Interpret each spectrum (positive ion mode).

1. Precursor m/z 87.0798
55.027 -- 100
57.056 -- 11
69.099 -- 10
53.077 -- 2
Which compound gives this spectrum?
Tentative composition C5H11O+. This scan alone may not settle the call. Much of the strong signal is not assigned to this ion. Retention time: 13.1 min.

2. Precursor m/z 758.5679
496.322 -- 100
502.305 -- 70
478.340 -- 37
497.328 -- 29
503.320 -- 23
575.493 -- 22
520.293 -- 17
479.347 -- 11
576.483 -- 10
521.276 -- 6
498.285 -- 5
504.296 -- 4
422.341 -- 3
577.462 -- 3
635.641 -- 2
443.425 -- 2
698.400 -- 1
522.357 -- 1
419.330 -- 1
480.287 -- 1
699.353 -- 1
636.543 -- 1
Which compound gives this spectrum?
Tentative composition C42H81NO8P+. This scan alone may not settle the call. Retention time: 13.1 min.

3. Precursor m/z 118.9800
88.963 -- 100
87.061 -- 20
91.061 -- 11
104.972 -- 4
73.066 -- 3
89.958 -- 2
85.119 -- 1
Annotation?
Likely inorganic or metal-containing ion. This scan alone may not settle the call. Retention time: 13.0 min.

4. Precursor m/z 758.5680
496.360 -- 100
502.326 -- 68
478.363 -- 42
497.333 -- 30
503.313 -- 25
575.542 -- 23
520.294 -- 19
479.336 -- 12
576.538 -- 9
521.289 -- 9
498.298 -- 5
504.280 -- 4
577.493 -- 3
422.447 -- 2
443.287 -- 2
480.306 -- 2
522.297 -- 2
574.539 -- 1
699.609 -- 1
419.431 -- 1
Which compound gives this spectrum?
Tentative composition C42H81NO8P+. This scan alone may not settle the call. Retention time: 13.0 min.

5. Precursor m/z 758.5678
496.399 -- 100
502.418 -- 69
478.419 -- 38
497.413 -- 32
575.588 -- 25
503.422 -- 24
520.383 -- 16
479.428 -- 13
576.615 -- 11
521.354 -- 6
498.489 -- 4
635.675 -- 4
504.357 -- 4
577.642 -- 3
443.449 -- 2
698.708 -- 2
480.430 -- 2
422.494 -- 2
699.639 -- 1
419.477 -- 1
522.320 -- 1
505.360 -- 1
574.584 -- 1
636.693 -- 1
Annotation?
Tentative composition C42H81NO8P+. This scan alone may not settle the call. Retention time: 13.1 min.

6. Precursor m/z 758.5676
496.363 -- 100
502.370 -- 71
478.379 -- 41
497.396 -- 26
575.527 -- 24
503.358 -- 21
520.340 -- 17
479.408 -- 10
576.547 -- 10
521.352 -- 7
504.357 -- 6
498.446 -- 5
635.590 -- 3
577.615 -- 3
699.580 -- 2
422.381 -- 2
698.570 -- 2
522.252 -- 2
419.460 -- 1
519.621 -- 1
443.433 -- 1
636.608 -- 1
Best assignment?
The ion is C42H81NO8P+. This scan alone may not settle the call. Retention time: 13.1 min.

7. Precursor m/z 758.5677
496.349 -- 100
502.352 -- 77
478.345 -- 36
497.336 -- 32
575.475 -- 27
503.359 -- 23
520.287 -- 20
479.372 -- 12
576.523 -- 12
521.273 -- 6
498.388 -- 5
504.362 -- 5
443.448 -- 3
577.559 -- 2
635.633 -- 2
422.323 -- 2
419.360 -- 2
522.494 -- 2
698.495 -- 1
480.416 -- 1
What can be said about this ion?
Tentative composition C42H81NO8P+. This scan alone may not settle the call. Retention time: 13.1 min.

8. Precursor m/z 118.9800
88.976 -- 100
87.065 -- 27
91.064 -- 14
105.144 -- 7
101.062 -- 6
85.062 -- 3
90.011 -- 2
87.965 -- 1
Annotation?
Likely inorganic or metal-containing ion. This scan alone may not settle the call. Retention time: 13.1 min.

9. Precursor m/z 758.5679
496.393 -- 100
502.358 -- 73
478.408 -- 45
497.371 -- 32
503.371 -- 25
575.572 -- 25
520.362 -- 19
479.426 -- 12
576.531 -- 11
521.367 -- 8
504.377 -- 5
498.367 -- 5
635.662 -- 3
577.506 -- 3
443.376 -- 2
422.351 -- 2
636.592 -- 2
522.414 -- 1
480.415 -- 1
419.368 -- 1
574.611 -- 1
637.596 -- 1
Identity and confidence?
Tentatively the lipid PC 34:2 (C42H80NO8P, [M+H]+). This scan alone may not settle the call. Retention time: 13.1 min.

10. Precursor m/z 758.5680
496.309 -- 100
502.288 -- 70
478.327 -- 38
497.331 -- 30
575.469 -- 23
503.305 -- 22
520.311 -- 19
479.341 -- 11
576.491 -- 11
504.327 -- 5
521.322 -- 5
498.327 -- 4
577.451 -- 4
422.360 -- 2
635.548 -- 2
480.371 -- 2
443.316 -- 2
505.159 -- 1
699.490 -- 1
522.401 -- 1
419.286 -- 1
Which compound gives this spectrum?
Tentative composition C42H81NO8P+. This scan alone may not settle the call. Retention time: 13.0 min.

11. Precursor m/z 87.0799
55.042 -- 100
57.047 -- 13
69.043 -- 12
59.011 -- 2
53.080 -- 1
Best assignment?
Tentative composition C5H11O+. This scan alone may not settle the call. Much of the strong signal is not assigned to this ion. Retention time: 13.1 min.

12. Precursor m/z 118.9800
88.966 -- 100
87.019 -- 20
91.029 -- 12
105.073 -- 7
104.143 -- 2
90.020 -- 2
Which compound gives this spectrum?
Likely inorganic or metal-containing ion. This scan alone may not settle the call. Retention time: 13.0 min.

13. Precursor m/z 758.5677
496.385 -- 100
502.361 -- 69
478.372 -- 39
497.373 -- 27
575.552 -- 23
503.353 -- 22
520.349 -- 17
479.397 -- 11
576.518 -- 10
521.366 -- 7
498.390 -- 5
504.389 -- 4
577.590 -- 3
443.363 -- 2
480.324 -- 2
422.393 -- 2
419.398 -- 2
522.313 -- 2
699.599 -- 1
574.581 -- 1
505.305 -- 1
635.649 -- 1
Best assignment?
Tentative composition C42H81NO8P+. This scan alone may not settle the call. Retention time: 13.0 min.

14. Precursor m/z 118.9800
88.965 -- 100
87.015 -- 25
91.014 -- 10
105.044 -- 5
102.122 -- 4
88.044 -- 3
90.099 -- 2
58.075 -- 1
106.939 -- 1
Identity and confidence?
Likely inorganic or metal-containing ion. This scan alone may not settle the call. Retention time: 13.0 min.

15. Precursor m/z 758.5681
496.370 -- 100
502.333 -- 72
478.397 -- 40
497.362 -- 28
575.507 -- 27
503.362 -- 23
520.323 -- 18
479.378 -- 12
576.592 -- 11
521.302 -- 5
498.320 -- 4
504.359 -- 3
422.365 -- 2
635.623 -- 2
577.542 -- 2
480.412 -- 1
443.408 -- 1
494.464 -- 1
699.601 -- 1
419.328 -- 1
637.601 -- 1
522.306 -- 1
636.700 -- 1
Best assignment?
Tentative composition C42H81NO8P+. This scan alone may not settle the call. Retention time: 13.0 min.

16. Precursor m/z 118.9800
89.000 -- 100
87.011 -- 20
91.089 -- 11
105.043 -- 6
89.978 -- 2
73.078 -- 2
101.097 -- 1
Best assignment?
Likely inorganic or metal-containing ion. This scan alone may not settle the call. Retention time: 13.0 min.

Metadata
Organism or sample type: Homo sapiens
Instrument: LTQ Orbitrap Velos (Thermo Scientific)
Material: maternal plasma
Study: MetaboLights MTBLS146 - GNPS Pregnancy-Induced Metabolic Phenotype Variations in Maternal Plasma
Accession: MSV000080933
